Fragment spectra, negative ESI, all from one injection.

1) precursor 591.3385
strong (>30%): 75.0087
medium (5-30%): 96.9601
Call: Tentative composition C29H51O12-. Collision energy 27.5.
Peak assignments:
- 75.0087 C2H3O3-

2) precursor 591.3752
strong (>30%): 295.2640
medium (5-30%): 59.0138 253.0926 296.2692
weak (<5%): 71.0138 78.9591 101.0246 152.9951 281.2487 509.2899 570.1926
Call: Tentative composition C30H55O11-. Collision energy 27.5.

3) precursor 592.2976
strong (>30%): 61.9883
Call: Ranked ion formulas (unconfirmed): C27H46NO13- (92% of fragment height). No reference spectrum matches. Collision energy 27.5.

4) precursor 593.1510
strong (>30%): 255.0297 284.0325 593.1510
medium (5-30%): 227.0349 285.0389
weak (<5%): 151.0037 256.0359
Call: Tentatively kaempferol-3-O-rutinoside, CC1OC(OCC2OC(Oc3c(-c4ccc(O)cc4)oc4cc(O)cc(O)c4c3=O)C(O)C(O)C2O)C(O)C(O)C1O or a related isomer (C27H30O15, [M-H]-). Collision energy 27.5.
Ranked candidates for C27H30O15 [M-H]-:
- kaempferol-3-O-rutinoside, CC1OC(OCC2OC(Oc3c(-c4ccc(O)cc4)oc4cc(O)cc(O)c4c3=O)C(O)C(O)C2O)C(O)C(O)C1O (0.66)
- Kaempferol-3-O-glucoside-3''-rhamnoside, CC1OC(OC2C(O)C(CO)OC(Oc3c(-c4ccc(O)cc4)oc4cc(O)cc(O)c4c3=O)C2O)C(O)C(O)C1O (0.03)
- Kaempferol-7-O-neohesperidoside, CC1OC(OC2C(Oc3c(-c4ccc(O)cc4)oc4cc(O)cc(O)c4c3=O)OC(CO)C(O)C2O)C(O)C(O)C1O (0.03)
- not listed (0.28)
Peak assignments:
- 593.1510 C27H29O15- (precursor)
- 284.0325 C15H8O6-•
- 227.0349 C13H7O4-

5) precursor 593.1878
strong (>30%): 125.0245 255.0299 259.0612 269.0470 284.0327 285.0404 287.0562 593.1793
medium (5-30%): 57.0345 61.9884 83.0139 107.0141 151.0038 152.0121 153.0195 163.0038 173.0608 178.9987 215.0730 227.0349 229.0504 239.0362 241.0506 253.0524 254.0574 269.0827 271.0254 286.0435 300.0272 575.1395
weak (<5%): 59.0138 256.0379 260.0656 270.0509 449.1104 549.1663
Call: Losses from the precursor: C12H20O10 to 269.0827. Low-mass fragments fit 125.0245 C6H5O3-, 83.0139 C4H3O2-, 57.0345 C3H5O-. No formula scored well. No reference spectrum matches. Collision energy 27.5.

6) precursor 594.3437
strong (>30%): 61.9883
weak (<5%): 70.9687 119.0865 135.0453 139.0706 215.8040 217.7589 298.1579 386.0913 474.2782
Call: Ranked ion formulas (unconfirmed): C35H48NO7- (67% of fragment height). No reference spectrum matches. Collision energy 27.5.

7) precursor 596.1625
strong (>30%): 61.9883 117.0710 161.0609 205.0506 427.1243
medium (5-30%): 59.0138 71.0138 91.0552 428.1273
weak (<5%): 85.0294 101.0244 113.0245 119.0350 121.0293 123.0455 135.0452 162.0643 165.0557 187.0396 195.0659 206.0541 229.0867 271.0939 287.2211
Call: Low-mass fragments fit 117.0710 C9H9-, 91.0552 C7H7-, 71.0138 C3H3O2-, 59.0138 C2H3O2-. No formula scored well. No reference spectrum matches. Collision energy 27.5.

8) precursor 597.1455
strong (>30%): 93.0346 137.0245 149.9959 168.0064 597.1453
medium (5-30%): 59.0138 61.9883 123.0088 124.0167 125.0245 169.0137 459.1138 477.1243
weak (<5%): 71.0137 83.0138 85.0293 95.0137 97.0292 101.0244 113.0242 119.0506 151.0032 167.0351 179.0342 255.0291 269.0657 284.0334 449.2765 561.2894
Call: Tentative composition C26H29O16-. Collision energy 27.5.
Peak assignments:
- 597.1453 C26H29O16- (precursor)
- 169.0137 C7H5O5-
- 168.0064 C7H4O5-•
- 137.0245 C7H5O3-
- 125.0245 C6H5O3-
- 124.0167 C6H4O3-•
- 93.0346 C6H5O-
- 71.0137 C3H3O2-
- 59.0138 C2H3O2-

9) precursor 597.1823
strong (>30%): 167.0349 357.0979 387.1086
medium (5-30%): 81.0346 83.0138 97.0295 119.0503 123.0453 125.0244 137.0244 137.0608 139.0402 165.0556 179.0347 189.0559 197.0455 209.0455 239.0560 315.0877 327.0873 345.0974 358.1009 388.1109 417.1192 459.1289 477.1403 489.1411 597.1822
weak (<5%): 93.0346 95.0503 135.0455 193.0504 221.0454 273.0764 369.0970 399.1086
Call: Tentatively Phloretin + C-Hex, C-Hex, O=C(CCc1ccc(O)cc1)c1c(O)c(C2OC(CO)C(O)C(O)C2O)c(O)c(C2OC(CO)C(O)C(O)C2O)c1O (C27H34O15, [M-H]-). Collision energy 27.5.
Ranked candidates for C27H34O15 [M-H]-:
- Phloretin + C-Hex, C-Hex, O=C(CCc1ccc(O)cc1)c1c(O)c(C2OC(CO)C(O)C(O)C2O)c(O)c(C2OC(CO)C(O)C(O)C2O)c1O (0.53)
- not listed (0.47)
Peak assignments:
- 597.1822 C27H33O15- (precursor)
- 489.1411 C24H25O11- (C3H8O4 lost)
- 477.1403 C23H25O11- (C4H8O4 lost)
- 417.1192 C21H21O9- (C6H12O6 lost)
- 399.1086 C21H19O8- (C6H14O7 lost)
- 387.1086 C20H19O8-
- 357.0979 C19H17O7-
- 327.0873 C18H15O6-
- 315.0877 C17H15O6-
- 239.0560 C11H11O6-
- 221.0454 C11H9O5-
- 209.0455 C10H9O5-
- 197.0455 C9H9O5-
- 193.0504 C10H9O4-
- 189.0559 C11H9O3-
- 179.0347 C9H7O4-
- 167.0349 C8H7O4-
- 165.0556 C9H9O3-
- 139.0402 C7H7O3-
- 137.0608 C8H9O2-
- 137.0244 C7H5O3-
- 135.0455 C8H7O2-
- 125.0244 C6H5O3-
- 123.0453 C7H7O2-
- 119.0503 C8H7O-
- 97.0295 C5H5O2-
- 95.0503 C6H7O-
- 93.0346 C6H5O-
- 83.0138 C4H3O2-
- 81.0346 C5H5O-

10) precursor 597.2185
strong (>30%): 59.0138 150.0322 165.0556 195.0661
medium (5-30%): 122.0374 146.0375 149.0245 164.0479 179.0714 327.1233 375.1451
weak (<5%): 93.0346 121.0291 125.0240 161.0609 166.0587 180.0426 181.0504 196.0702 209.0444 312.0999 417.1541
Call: Tentatively Citrusin A, COc1cc(C=CCO)ccc1OC(CO)C(O)c1ccc(OC2OC(CO)C(O)C(O)C2O)c(OC)c1 or a related isomer (C26H34O12, [M+CH3COO]-). Collision energy 27.5.
Ranked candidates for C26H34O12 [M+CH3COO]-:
- Citrusin A, COc1cc(C=CCO)ccc1OC(CO)C(O)c1ccc(OC2OC(CO)C(O)C(O)C2O)c(OC)c1 (0.53)
- COc1ccc(C=CCO)cc1OC(CO)C(O)c1ccc(OC2OC(CO)C(O)C(O)C2O)c(OC)c1 (0.08)
- COc1cc(C(O)C(CO)Oc2ccc(C=CCOC3OC(CO)C(O)C(O)C3O)cc2OC)ccc1O (0.03)
- not listed (0.36)
Peak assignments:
- 375.1451 C20H23O7-
- 195.0661 C10H11O4-
- 179.0714 C10H11O3-
- 165.0556 C9H9O3-
- 164.0479 C9H8O3-•
- 150.0322 C8H6O3-•
- 149.0245 C8H5O3-
- 121.0291 C7H5O2-
- 59.0138 C2H3O2-

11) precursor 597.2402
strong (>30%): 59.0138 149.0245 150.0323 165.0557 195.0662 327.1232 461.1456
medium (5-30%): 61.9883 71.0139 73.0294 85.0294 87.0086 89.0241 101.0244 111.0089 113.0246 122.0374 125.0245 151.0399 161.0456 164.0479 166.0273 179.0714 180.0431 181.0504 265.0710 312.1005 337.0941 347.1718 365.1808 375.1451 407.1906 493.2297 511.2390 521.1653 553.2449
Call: Tentative composition C25H41O16-. Collision energy 27.5.
Peak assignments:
- 493.2297 C22H37O12- (C3H4O4 lost)
- 347.1718 C16H27O8-
- 195.0662 C10H11O4-
- 181.0504 C9H9O4-
- 179.0714 C10H11O3-
- 165.0557 C9H9O3-
- 164.0479 C9H8O3-•
- 161.0456 C6H9O5-
- 151.0399 C8H7O3-
- 150.0323 C8H6O3-•
- 149.0245 C8H5O3-
- 125.0245 C6H5O3-
- 122.0374 C7H6O2-•
- 113.0246 C5H5O3-
- 111.0089 C5H3O3-
- 101.0244 C4H5O3-
- 89.0241 C3H5O3-
- 87.0086 C3H3O3-
- 85.0294 C4H5O2-
- 73.0294 C3H5O2-
- 71.0139 C3H3O2-
- 59.0138 C2H3O2-

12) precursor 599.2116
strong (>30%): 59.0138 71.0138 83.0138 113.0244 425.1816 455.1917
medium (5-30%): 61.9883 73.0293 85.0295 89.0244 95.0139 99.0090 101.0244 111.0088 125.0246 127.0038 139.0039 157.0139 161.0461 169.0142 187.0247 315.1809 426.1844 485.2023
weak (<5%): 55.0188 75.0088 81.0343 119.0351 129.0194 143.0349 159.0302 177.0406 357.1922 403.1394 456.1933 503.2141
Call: Low-mass fragments fit 161.0461 C6H9O5-, 127.0038 C5H3O4-, 125.0246 C6H5O3-, 113.0244 C5H5O3-, 111.0088 C5H3O3-, 101.0244 C4H5O3-, 99.0090 C4H3O3-, 95.0139 C5H3O2-, 89.0244 C3H5O3-, 85.0295 C4H5O2-, 83.0138 C4H3O2-, 73.0293 C3H5O2-, 71.0138 C3H3O2-, 59.0138 C2H3O2-. No formula scored well. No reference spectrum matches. Collision energy 27.5.

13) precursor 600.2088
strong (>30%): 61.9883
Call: Ranked ion formulas (unconfirmed): C30H34NO12- (70% of fragment height). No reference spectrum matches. Collision energy 27.5.

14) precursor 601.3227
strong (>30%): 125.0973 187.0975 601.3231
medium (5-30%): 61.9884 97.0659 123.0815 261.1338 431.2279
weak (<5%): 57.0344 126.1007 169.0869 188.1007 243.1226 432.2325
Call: Tentative composition C30H49O12-. Collision energy 27.5.
Peak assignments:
- 601.3231 C30H49O12- (precursor)
- 187.0975 C9H15O4-
- 125.0973 C8H13O-
- 123.0815 C8H11O-
- 97.0659 C6H9O-

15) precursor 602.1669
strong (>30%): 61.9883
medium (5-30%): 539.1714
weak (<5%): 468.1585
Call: Ranked ion formulas (unconfirmed): C32H28NO11- (85% of fragment height). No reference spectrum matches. Collision energy 27.5.

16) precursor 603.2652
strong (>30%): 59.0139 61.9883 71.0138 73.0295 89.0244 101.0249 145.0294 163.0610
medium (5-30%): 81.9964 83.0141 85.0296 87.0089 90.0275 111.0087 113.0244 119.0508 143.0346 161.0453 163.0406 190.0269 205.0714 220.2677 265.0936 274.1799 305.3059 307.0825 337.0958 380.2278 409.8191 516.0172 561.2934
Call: Tentative composition C28H43O14-. Collision energy 27.5.
Peak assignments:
- 307.0825 C15H15O7-
- 265.0936 C10H17O8-
- 205.0714 C8H13O6-
- 190.0269 C10H6O4-•
- 163.0610 C6H11O5-
- 163.0406 C9H7O3-
- 161.0453 C6H9O5-
- 145.0294 C9H5O2-
- 143.0346 C6H7O4-
- 119.0508 C8H7O-
- 113.0244 C5H5O3-
- 111.0087 C5H3O3-
- 101.0249 C4H5O3-
- 89.0244 C3H5O3-
- 87.0089 C3H3O3-
- 85.0296 C4H5O2-
- 83.0141 C4H3O2-
- 73.0295 C3H5O2-
- 71.0138 C3H3O2-
- 59.0139 C2H3O2-

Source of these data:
Organism listed for the study: Arundina graminifolia
Mass spectrometer: Q Exactive
Dataset: Reference metabolome of Arundina graminifolia, several tissues, redundant spectra removed
